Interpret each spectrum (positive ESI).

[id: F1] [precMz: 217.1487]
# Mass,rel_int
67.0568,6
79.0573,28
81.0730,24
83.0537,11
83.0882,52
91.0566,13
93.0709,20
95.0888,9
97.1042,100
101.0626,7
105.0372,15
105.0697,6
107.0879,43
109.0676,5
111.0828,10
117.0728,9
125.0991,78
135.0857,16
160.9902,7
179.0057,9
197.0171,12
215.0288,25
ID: Not annotated. tR 4.8 min.

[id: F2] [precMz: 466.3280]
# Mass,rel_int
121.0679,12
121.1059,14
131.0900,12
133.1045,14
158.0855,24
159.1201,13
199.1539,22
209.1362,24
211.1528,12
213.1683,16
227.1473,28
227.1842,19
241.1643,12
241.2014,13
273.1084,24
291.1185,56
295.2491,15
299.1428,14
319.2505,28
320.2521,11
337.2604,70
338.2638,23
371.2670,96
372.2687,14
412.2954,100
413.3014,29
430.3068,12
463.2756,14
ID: Losses from the precursor: 2 H2O to 430.3068, 3 H2O to 412.2954. tR 4.8 min.

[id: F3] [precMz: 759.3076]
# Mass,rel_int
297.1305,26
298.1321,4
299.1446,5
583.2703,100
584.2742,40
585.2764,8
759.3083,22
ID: Candidate ion formulas, none certain: C36H47N4O14+, score 0.10. tR 4.9 min.

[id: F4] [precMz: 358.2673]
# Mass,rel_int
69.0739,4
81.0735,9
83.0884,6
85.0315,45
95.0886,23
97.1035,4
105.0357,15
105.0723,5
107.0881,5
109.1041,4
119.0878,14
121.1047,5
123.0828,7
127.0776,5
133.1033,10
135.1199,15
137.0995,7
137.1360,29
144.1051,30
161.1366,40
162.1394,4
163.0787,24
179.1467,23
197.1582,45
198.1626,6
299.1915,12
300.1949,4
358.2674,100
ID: Fragments with one fitting formula: 127.0776 C7H11O2+, 123.0828 C8H11O+, 97.1035 C7H13+. tR 4.9 min.

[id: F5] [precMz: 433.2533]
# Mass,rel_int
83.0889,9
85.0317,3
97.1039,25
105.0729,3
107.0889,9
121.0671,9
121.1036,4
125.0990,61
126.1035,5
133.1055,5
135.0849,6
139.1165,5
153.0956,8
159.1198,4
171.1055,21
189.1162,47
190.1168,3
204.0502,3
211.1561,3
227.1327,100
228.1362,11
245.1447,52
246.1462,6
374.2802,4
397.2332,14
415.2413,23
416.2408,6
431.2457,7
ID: Losses from the precursor: H2O to 415.2413, 2 H2O to 397.2332. tR 4.9 min.

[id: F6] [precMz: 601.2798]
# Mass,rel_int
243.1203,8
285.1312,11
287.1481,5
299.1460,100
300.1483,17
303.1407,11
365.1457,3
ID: Candidate ion formulas, none certain: C29H46O11P+, score 0.32. tR 4.9 min.

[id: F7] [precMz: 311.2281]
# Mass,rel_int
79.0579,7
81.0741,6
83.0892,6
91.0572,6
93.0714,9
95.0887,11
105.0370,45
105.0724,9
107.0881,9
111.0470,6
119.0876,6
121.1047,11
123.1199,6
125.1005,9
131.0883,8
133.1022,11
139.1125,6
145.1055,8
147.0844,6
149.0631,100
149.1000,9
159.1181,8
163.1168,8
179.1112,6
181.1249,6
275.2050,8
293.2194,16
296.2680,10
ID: Losses from the precursor: H2O to 293.2194. Fragments with one fitting formula: 93.0714 C7H9+. tR 4.9 min.

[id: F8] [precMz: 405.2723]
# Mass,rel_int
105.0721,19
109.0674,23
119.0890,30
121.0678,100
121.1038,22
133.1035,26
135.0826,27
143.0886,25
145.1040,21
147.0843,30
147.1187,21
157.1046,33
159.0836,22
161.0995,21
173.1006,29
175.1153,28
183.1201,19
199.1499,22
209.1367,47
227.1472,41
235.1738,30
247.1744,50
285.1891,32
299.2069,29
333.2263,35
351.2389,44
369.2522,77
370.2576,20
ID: Losses from the precursor: 2 H2O to 369.2522, 3 H2O to 351.2389. tR 5.1 min.

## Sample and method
Sample origin: Homo sapiens
Instrument: maXis
Preparation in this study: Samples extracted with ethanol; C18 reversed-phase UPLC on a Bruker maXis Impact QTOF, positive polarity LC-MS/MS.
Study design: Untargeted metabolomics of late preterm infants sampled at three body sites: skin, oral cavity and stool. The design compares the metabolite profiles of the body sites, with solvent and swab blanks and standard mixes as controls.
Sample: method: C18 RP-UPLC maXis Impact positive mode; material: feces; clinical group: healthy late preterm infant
